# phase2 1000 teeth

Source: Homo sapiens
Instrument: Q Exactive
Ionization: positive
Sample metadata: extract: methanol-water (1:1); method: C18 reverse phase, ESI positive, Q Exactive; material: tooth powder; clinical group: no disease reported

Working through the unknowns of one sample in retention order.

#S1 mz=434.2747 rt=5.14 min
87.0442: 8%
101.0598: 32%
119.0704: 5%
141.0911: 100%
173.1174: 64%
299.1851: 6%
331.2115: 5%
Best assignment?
Best ion formula, uncertain: C21H40NO8+. Estimated probability 0.70.
Ranked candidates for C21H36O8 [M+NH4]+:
  14% CCCCC(O)C=CC(=O)OC1C(C)OC(C)(C(O)C(C)C(=O)OC)C(O)C1C
  7% 4-O-Methylbotcinolide, CCCCC(O)C=CC(=O)OC1C(C)OC(=O)C(C)C(O)C(C)(OC)C(O)C1C
  79% something else

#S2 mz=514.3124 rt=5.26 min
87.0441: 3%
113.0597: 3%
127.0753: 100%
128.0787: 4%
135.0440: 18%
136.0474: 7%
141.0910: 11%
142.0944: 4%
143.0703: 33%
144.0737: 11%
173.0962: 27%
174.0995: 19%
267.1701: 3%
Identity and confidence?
Formula candidates: C25H44N3O8+ (87% of fragment height).

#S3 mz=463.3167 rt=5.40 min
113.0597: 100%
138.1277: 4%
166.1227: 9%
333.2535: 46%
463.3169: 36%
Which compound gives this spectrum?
Likely formula C26H42N2O5 ([M+H]+, ion C26H43N2O5+). Estimated probability 0.73.

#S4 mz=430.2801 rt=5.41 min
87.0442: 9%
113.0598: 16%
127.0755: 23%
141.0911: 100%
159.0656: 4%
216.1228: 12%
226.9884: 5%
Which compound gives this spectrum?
Best ion formula, uncertain: C22H40NO7+. Estimated probability 0.64.

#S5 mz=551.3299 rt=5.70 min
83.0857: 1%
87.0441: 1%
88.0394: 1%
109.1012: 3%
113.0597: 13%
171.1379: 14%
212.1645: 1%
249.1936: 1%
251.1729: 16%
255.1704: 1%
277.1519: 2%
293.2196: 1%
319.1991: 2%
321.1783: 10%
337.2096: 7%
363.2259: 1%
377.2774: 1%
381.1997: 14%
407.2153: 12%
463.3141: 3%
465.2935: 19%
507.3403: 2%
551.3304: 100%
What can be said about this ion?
Losses from the precursor: CO2 to 507.3403. Small ions: 109.1012 C8H13+, 83.0857 C6H11+.

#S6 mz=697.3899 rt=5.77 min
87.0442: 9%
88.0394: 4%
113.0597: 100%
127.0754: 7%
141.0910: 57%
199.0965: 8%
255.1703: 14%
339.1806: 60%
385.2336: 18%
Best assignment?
Formula candidates: C35H57N2O12+ (100% of fragment height). Small ions: 87.0442 C4H7O2+.

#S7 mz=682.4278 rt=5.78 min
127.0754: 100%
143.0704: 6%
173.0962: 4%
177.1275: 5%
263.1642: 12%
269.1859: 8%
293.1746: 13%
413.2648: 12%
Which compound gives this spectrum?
Formula candidates: C35H60N3O10+ (97% of fragment height).

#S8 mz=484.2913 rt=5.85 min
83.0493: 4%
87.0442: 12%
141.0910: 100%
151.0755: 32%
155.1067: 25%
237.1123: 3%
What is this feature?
Best ion formula, uncertain: C25H42NO8+. Estimated probability 0.81.
